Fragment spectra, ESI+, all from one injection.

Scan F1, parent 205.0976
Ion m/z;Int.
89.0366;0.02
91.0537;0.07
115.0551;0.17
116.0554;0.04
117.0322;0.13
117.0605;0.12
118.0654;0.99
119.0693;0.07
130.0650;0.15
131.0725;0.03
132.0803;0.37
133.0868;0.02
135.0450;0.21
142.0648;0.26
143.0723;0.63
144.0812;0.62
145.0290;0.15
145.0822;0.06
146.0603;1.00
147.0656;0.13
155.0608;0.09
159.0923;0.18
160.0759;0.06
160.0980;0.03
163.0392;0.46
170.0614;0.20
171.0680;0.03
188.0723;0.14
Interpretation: Likely Tryptophan, NC(Cc1c[nH]c2ccccc12)C(=O)O (C11H12N2O2, [M+H]+). Class: Indoles and derivatives. Confidence 0.71. RT = 0.9 min.
Annotated peaks: 160.0759 C10H10NO+ (CH3NO lost); 159.0923 C10H11N2+ tryptophan immonium; 155.0608 C10H7N2+ (CH6O2 lost); 146.0603 C9H8NO+ (C2H5NO lost); 145.0290 C9H5O2+ (C2H8N2 lost); 144.0812 C10H10N+ (CH3NO2 lost); 143.0723 C10H9N+•; 142.0648 C10H8N+ (CH5NO2 lost); 135.0450 C8H7O2+ (C3H6N2 lost); 132.0803 C9H10N+ (*Cc1c[nH]c2ccccc12); 130.0650 C9H8N+ indolylmethyl (quinolinium); 118.0654 C8H8N+ (*c1c[nH]c2ccccc12); 115.0551 C9H7+ (C2H6N2O2 lost); 91.0537 C7H7+ (C4H6N2O2 lost)
Ranked candidates for C11H12N2O2 [M+H]+: Tryptophan, NC(Cc1c[nH]c2ccccc12)C(=O)O 0.71; other 0.29

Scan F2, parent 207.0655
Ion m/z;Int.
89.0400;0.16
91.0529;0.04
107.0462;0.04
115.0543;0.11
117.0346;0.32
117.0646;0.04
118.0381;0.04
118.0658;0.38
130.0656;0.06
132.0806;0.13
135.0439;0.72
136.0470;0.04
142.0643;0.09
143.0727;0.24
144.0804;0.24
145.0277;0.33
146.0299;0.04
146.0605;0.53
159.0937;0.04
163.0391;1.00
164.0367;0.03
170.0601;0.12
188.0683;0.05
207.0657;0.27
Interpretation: [M+H-H2O]+ of C11H12O5; best candidate, uncertain: 2-hydroxyethyl (E)-3-(3,4-dihydroxyphenyl)prop-2-enoate, O=C(C=Cc1ccc(O)c(O)c1)OCCO. Confidence 0.53. RT = 1.0 min.
Annotated peaks: 207.0657 C11H11O4+ precursor; 163.0391 C9H7O3+ (C2H4O lost); 145.0277 C9H5O2+ (C2H6O2 lost); 135.0439 C8H7O2+ (C3H4O2 lost); 115.0543 C9H7+ (C2H4O4 lost)
Ranked candidates: 2-hydroxyethyl (E)-3-(3,4-dihydroxyphenyl)prop-2-enoate, O=C(C=Cc1ccc(O)c(O)c1)OCCO as [M+H-H2O]+ 0.53; Vinyl caffeate, C=COC(=O)C=Cc1ccc(O)c(O)c1 as [M+H]+ 0.06; other 0.41

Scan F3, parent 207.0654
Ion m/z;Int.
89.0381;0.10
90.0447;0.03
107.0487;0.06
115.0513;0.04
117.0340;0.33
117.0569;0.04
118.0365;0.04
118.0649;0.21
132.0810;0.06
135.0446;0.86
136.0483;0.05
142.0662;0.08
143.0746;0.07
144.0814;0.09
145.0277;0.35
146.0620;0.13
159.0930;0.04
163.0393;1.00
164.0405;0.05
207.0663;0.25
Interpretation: Ion C11H11O4+, likely [M+H-H2O]+ of C11H12O5; structure open. This scan alone may not settle the call. Confidence 0.79. RT = 1.0 min.
Annotated peaks: 207.0663 C11H11O4+ precursor; 163.0393 C9H7O3+ (C2H4O lost); 145.0277 C9H5O2+ (C2H6O2 lost); 135.0446 C8H7O2+ (C3H4O2 lost); 117.0340 C8H5O+ (C3H6O3 lost); 107.0487 C7H7O+ (C4H4O3 lost); 89.0381 C7H5+ (C4H6O4 lost)
Ranked candidates: 2-hydroxyethyl (E)-3-(3,4-dihydroxyphenyl)prop-2-enoate, O=C(C=Cc1ccc(O)c(O)c1)OCCO as [M+H-H2O]+ 0.37; Vinyl caffeate, C=COC(=O)C=Cc1ccc(O)c(O)c1 as [M+H]+ 0.04; other 0.59

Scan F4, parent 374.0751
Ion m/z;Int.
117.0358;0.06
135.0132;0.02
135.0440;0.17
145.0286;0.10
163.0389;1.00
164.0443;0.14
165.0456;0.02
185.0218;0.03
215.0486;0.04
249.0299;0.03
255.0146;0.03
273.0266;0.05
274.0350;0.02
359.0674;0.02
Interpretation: Formula candidates: C18H13N3NaO5+ (score 0.12, explains 82%). RT = 2.1 min

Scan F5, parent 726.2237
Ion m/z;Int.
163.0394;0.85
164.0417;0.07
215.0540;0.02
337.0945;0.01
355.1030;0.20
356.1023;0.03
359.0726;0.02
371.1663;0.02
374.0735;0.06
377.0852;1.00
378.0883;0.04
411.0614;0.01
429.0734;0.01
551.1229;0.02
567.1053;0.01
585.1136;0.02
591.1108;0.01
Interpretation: [2M+NH4]+ of C16H18O9; best candidate, uncertain: Chlorogenic Acid, O=C(C=Cc1ccc(O)c(O)c1)OC1CC(O)(C(=O)O)CC(O)C1O. This ion alone may not settle the call. Confidence 0.55. RT = 2.2 min.
Annotated peaks: 355.1030 C16H19O9+; 163.0394 C9H7O3+

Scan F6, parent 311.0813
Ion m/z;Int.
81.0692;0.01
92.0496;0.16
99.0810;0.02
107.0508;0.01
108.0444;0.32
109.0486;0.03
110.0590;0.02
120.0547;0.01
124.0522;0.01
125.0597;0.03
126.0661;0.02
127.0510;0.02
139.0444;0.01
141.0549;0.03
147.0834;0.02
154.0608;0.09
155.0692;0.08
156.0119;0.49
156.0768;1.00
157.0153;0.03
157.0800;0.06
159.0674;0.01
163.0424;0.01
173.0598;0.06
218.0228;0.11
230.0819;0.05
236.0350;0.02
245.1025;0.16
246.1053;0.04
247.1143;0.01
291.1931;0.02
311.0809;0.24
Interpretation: Likely Sulfadimethoxine, COc1cc(NS(=O)(=O)c2ccc(N)cc2)nc(OC)n1 (C12H14N4O4S, [M+H]+). Class: Benzene and substituted derivatives. Confidence 0.79. RT = 4.3 min.
Annotated peaks: 311.0809 C12H15N4O4S+ precursor; 218.0228 C6H8N3O4S+ (*S(=O)(=O)Nc1cc(OC)nc(OC)n1); 156.0768 C6H10N3O2+ (*Nc1cc(OC)nc(OC)n1); 156.0119 C6H6NO2S+ (*S(=O)(=O)c1ccc(N)cc1); 154.0608 C6H8N3O2+ (*Nc1cc(OC)nc(OC)n1); 108.0444 C6H6NO+; 92.0496 C6H6N+ (*c1ccc(N)cc1)
Ranked candidates for C12H14N4O4S [M+H]+: Sulfadimethoxine, COc1cc(NS(=O)(=O)c2ccc(N)cc2)nc(OC)n1 0.79; sulphamoprine, COc1cc(OC)nc(NS(=O)(=O)c2ccc(N)cc2)n1 0.09; Sulfadoxine, COc1ncnc(NS(=O)(=O)c2ccc(N)cc2)c1OC 0.05; other 0.07

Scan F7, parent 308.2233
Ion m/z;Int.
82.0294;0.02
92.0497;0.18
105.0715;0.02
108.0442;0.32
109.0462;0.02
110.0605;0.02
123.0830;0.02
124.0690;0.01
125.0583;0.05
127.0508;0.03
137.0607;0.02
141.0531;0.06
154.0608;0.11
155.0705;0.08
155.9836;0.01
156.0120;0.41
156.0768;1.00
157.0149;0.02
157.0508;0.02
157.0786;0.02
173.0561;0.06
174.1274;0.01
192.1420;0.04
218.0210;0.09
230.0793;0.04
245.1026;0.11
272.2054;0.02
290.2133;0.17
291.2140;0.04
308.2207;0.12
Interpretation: Ion C18H30NO3+, likely [M+H]+ of C18H29NO3; structure open. RT = 4.4 min

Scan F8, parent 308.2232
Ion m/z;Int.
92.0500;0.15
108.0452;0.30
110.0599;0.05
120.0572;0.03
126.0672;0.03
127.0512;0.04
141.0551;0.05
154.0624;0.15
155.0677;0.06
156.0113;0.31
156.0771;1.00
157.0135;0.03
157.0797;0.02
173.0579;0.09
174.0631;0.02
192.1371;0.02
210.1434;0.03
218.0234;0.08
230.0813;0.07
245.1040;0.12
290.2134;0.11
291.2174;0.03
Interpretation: Ion formula C18H30NO3+; adduct and structure open. This scan alone may not settle the call. RT = 4.4 min

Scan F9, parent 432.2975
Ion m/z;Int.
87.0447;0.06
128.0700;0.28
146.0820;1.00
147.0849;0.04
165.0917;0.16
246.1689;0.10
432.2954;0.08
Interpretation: Fragments with one fitting formula: 165.0917 C10H13O2+, 87.0447 C4H7O2+. RT = 4.6 min

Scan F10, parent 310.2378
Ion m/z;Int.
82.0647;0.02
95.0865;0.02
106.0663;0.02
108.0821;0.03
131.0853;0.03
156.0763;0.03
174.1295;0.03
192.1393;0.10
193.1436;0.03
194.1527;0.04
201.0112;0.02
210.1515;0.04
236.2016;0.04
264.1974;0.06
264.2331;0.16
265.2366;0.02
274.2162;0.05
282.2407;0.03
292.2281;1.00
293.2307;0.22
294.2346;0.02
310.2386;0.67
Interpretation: Ion formula C18H32NO3+; adduct and structure open. This scan alone may not settle the call. Confidence 0.95. RT = 4.7 min.
Annotated peaks: 310.2386 C18H32NO3+ precursor; 292.2281 C18H30NO2+ (H2O lost); 274.2162 C18H28NO+ (2 H2O lost); 264.2331 C17H30NO+ (CH2O2 lost); 192.1393 C12H18NO+ (C6H14O2 lost)

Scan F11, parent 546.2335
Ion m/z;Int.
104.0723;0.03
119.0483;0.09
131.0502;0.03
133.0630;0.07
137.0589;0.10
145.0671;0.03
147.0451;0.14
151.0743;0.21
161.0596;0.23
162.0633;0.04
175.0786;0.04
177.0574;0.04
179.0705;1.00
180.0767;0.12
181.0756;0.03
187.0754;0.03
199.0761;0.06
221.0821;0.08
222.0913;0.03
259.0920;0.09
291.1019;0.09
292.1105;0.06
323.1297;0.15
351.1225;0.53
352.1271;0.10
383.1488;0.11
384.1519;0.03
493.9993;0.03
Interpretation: Tentative composition C28H36NO10+. This ion alone may not settle the call. Confidence 0.71. RT = 4.8 min.
Annotated peaks: 383.1488 C22H23O6+ (C6H13NO4 lost); 351.1225 C21H19O5+ (C7H17NO5 lost); 291.1019 C19H15O3+; 199.0761 C13H11O2+; 179.0705 C10H11O3+; 161.0596 C10H9O2+; 147.0451 C9H7O2+; 137.0589 C8H9O2+; 119.0483 C8H7O+

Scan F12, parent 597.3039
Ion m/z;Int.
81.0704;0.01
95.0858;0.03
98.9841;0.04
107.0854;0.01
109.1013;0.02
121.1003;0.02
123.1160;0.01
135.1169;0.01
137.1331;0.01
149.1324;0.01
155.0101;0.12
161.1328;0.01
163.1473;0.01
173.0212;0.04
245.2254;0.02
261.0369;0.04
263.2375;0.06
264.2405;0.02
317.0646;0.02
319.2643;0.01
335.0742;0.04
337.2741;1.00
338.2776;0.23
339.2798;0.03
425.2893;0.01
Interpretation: Tentatively the lipid LPI 18:2 (C27H49O12P, [M+H]+). Confidence 0.67. RT = 6.6 min.
Annotated peaks: 337.2741 C21H37O3+; 335.0742 C9H20O11P+; 263.2375 C18H31O+; 173.0212 C3H10O6P+; 155.0101 C3H8O5P+

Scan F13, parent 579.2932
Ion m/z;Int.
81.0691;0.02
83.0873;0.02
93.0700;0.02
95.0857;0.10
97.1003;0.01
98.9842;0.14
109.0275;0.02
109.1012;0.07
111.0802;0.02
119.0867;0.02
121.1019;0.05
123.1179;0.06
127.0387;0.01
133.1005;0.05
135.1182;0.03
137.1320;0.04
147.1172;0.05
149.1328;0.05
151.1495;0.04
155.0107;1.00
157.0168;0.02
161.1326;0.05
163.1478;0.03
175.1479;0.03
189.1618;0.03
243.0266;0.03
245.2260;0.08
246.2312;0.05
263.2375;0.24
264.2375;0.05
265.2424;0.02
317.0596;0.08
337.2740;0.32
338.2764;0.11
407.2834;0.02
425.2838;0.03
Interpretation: Tentative composition C27H48O11P+. Class: Glycerophospholipids. Confidence 0.80. RT = 6.6 min.
Annotated peaks: 337.2740 C21H37O3+; 263.2375 C18H31O+; 245.2260 C18H29+; 161.1326 C12H17+; 155.0107 C3H8O5P+; 149.1328 C11H17+; 147.1172 C11H15+; 133.1005 C10H13+; 123.1179 C9H15+; 121.1019 C9H13+; 109.1012 C8H13+; 98.9842 H4O4P+; 95.0857 C7H11+

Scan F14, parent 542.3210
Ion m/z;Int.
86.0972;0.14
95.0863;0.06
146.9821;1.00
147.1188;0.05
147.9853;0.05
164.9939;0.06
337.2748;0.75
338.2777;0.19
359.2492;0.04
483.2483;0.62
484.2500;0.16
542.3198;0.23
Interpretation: Ion C26H50NNaO7P+, likely [M+Na]+ of C26H50NO7P; structure open. Class: Glycerophospholipids. Confidence 0.99. RT = 6.7 min.
Annotated peaks: 542.3198 C26H50NNaO7P+ precursor; 483.2483 C23H41NaO7P+ (C3H9N lost); 337.2748 C21H37O3+; 146.9821 C2H5NaO4P+; 95.0863 C7H11+; 86.0972 C5H12N+

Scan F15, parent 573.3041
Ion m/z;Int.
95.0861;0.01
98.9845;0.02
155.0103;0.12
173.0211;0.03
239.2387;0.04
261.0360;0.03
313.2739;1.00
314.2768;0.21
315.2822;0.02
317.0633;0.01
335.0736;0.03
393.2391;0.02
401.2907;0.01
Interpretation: Probably LPI 16:0, C25H49O12P, as [M+H]+. Confidence 0.90. RT = 6.8 min.
Annotated peaks: 313.2739 C19H37O3+; 155.0103 C3H8O5P+

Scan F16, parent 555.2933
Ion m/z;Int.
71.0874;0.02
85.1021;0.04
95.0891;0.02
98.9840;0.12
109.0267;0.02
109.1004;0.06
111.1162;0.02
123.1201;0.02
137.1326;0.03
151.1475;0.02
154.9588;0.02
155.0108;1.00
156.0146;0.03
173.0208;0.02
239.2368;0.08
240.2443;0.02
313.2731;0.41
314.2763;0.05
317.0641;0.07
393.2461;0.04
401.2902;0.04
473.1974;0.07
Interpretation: Probably LPI 16:0, C25H49O12P, as [M+H-H2O]+. Confidence 0.81. RT = 6.8 min.
Annotated peaks: 401.2902 C22H41O6+ (C3H7O5P lost); 317.0641 C9H18O10P+; 313.2731 C19H37O3+; 239.2368 C16H31O+; 155.0108 C3H8O5P+; 109.1004 C8H13+; 98.9840 H4O4P+; 85.1021 C6H13+

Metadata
Source given for the study: food metagenome
MS platform: maXis
Study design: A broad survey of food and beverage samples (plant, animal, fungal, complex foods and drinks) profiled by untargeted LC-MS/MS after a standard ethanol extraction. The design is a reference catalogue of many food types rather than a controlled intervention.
Extract: ethanol-water (19:1)
Material: Sunflower_seeds_hulled_unroasted_without_salt
Setting: solid material, frozen
Food category: food_source_plant
Method: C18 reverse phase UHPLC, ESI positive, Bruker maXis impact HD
Project: GFOP - Food - Beverage - Data set 1
